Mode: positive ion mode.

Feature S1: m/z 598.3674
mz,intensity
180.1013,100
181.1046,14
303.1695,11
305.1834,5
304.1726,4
Tentative composition C33H49N4O6+. The selected precursor is its M+1 isotope peak. Retention 325 s.

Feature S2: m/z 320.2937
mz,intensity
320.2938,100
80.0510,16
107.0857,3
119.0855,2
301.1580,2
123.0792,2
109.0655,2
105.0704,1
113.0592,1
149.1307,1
Composition C21H38NO+; not identified further. This scan alone may not settle the call. Retention 315 s.

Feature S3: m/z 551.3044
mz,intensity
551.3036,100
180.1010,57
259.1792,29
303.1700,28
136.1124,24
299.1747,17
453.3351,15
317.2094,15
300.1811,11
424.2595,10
Tentative composition C30H47O7S+. This scan alone may not settle the call. Retention 348 s.

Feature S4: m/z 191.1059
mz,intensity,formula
117.0698,100,C9H9+ (C3H6O2 lost)
145.1014,29,C11H13+ (CH2O2 lost)
118.0760,24,
115.0538,23,C9H7+ (C3H8O2 lost)
91.0551,23,C7H7+ (C5H8O2 lost)
107.0506,17,
130.0759,10,
116.0618,6,
105.0701,6,C8H9+ (C4H6O2 lost)
119.0853,5,C9H11+ (C3H4O2 lost)
Likely formula C12H14O2 ([M+H]+, ion C12H15O2+). Retention 247 s.

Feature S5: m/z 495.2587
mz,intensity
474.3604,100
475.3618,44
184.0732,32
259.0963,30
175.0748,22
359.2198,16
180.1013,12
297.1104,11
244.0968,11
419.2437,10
Unknown. Retention 241 s.

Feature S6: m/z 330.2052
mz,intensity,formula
149.0590,100,C9H9O2+ (C11H19NO lost)
105.0340,39,C7H5O+
135.0442,20,C8H7O2+ (C12H21NO lost)
137.0955,16,C9H13O+ (C11H15NO2 lost)
150.0615,11,
123.1171,8,C9H15+
151.1125,8,C10H15O+ (C10H13NO2 lost)
131.0500,7,
169.0812,7,
121.0998,7,
Composition C20H28NO3+; not identified further. Class: Benzodioxoles. This scan alone may not settle the call. Retention 390 s.

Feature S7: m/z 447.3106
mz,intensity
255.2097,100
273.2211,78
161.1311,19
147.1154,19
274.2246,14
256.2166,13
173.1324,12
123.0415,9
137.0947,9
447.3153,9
Low-mass fragments fit 173.1324 C13H17+. Retention 409 s.

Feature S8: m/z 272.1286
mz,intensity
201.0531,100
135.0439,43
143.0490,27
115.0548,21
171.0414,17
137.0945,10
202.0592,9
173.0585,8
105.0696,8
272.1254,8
Low-mass fragments fit 115.0548 C9H7+, 105.0696 C8H9+. Retention 307 s.

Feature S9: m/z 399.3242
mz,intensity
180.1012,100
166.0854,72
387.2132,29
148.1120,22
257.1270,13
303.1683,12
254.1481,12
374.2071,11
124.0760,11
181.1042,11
Low-mass fragments fit 148.1120 C10H14N+, 124.0760 C7H10NO+. Retention 284 s.

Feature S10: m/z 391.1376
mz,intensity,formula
313.1056,100,C18H17O5+ (C2H6O3 lost)
271.0952,38,C16H15O4+ (C4H8O4 lost)
314.1114,27,
355.1168,24,C20H19O6+ (2 H2O lost)
281.0799,23,C17H13O4+ (C3H10O4 lost)
268.1174,11,
285.1106,9,C17H17O4+ (C3H6O4 lost)
253.0847,9,C16H13O3+ (C4H10O5 lost)
298.0832,7,
356.1212,7,
Likely formula C20H22O8 ([M+H]+, ion C20H23O8+). Retention 234 s.
Possible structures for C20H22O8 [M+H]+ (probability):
0.30 COc1cc(CCC(=O)O)cc(-c2cc(CCC(=O)O)cc(OC)c2O)c1O
0.04 COc1ccc(-c2c(CCC(=O)O)cc(OC)c(OC)c2OC)c(C(=O)O)c1
0.66 other

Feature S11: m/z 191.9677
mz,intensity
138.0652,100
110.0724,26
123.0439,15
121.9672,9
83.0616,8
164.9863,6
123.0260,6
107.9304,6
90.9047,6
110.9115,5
No annotation. Retention 750 s.

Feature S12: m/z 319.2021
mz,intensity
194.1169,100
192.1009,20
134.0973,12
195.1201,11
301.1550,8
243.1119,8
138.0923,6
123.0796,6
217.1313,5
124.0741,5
Ranked ion formulas (unconfirmed): C18H27N2O3+, score 0.13. Retention 269 s.

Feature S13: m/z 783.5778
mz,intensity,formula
373.2730,100,C24H37O3+
355.2624,82,C24H35O2+
309.2568,45,C23H33+
391.2835,45,C24H39O4+
374.2766,27,
356.2660,22,
337.2515,18,C24H33O+
392.2875,12,
310.2599,10,
338.2559,5,
Tentative composition C48H79O8+. This scan alone may not settle the call. Retention 341 s.

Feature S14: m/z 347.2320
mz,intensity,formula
347.2317,100,C20H31N2O3+ (precursor)
175.0858,59,C10H11N2O+ (C10H20O2 lost)
149.0712,40,C8H9N2O+ (C12H22O2 lost)
218.0795,36,
287.2106,29,C18H27N2O+ (C2H4O2 lost)
221.0899,25,
270.1843,15,C18H24NO+ (C2H7NO2 lost)
192.0646,14,C10H10NO3+ (C10H21N lost)
330.2045,13,C20H28NO3+ (NH3 lost)
161.0709,13,C9H9N2O+ (C11H22O2 lost)
Likely formula C20H30N2O3 ([M+H]+, ion C20H31N2O3+). Retention 317 s.

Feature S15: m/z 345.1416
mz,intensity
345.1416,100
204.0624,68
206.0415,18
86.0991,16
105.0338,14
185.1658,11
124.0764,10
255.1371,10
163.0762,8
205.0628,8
Ranked ion formulas (unconfirmed): C19H19F2N2O2+, score 0.58. If right, neutral C19H18F2N2O2, [M+H]+. If C19H19F2N2O2+: assigned ions: 255.1371 C17H19O2+, 206.0415 C11H6F2NO+, 204.0624 C12H8F2N+. Retention 193 s.

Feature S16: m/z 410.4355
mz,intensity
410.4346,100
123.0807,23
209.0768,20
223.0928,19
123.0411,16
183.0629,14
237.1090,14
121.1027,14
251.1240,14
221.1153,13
Low-mass fragments fit 123.0807 C8H11O+. Retention 633 s.

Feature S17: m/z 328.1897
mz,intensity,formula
131.0488,100,C9H7O+ (C11H19NO2 lost)
103.0554,34,
161.0590,17,C10H9O2+ (C10H17NO lost)
109.1020,16,C8H13+
149.0584,14,
107.0855,13,C8H11+
139.0736,9,
132.0528,9,
99.0447,8,C5H7O2+
121.1011,7,C9H13+
Composition C20H26NO3+; not identified further. Class: Benzodioxoles. This scan alone may not settle the call. Retention 381 s.

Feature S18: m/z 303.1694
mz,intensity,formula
180.1015,100,C10H14NO2+ (C7H9NO lost)
124.0758,34,C7H10NO+ (C10H13NO2 lost)
138.0900,12,
181.1038,12,
120.0814,12,C8H10N+ (C9H13NO3 lost)
81.0723,8,
165.1637,7,
96.0820,7,
121.0907,5,
109.1008,5,C8H13+ (C9H10N2O3 lost)
Tentative composition C17H23N2O3+. Retention 322 s.

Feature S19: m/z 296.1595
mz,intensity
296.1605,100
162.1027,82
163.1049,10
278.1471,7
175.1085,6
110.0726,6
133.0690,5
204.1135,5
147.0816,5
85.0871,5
Ranked ion formulas (unconfirmed): C14H22N3O4+, score 0.72. If right, neutral C14H21N3O4, [M+H]+. If C14H22N3O4+: fragment formulas: 204.1135 C11H14N3O+, 175.1085 C7H15N2O3+, 162.1027 C9H12N3+. Retention 161 s.

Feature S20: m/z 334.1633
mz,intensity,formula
149.0589,100,C9H9O2+ (C9H15NO3 lost)
105.0335,27,C7H5O+
130.0672,10,
164.0684,10,
150.0617,9,
174.0908,7,C11H12NO+ (C7H12O4 lost)
246.1118,7,C14H16NO3+ (C4H8O2 lost)
124.0764,6,C7H10NO+
334.1623,4,C18H24NO5+ (precursor)
180.0989,4,
Tentative composition C18H24NO5+. Another ion of the same compound would help confirm this. Retention 228 s.

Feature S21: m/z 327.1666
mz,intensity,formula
327.1676,100,C17H24N2NaO3+ (precursor)
202.0828,99,C10H13NNaO2+ (C7H11NO lost)
147.0641,25,
203.0854,12,
235.0785,7,
180.1001,6,C8H15NNaO2+ (C9H9NO lost)
269.0778,6,
204.0931,6,
184.0728,6,C10H11NNaO+ (C7H13NO2 lost)
137.0572,5,C6H10NaO2+ (C11H14N2O lost)
Tentative composition C17H24N2NaO3+. Retention 254 s.

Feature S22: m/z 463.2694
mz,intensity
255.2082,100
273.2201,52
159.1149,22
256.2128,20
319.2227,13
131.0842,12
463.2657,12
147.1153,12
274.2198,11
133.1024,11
No confident match or formula. Retention 294 s.

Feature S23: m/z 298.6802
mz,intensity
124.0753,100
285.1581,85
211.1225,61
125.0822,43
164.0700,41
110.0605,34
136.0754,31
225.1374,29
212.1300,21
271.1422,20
No confident match or formula. Retention 251 s.

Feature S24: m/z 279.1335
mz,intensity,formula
136.0755,100,C8H10NO+ (C6H9NO3 lost)
116.0706,36,C5H10NO2+ (C9H9NO2 lost)
119.0487,36,C8H7O+ (C6H12N2O3 lost)
91.0555,24,
137.0804,13,
149.0244,11,
110.0713,10,
120.0801,9,C8H10N+ (C6H9NO4 lost)
92.0600,7,
72.0824,7,
Likely tyrosyl-proline, NC(Cc1ccc(O)cc1)C(=O)N1CCCC1C(=O)O or a close isomer (C14H18N2O4, [M+H]+). Class: Carboxylic acids and derivatives. This scan alone may not settle the call. Retention 39 s.
Possible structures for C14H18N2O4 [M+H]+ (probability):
0.89 tyrosyl-proline, NC(Cc1ccc(O)cc1)C(=O)N1CCCC1C(=O)O
0.11 other

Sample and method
Organism: Homo sapiens
Mass spectrometer: maXis
Preparation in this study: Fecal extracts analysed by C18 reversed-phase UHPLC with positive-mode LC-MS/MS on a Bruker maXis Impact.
Material: feces
Method: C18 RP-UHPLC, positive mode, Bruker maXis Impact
Time: post supplementation
Treatment: ketone supplementation with ketogenic diet
Title: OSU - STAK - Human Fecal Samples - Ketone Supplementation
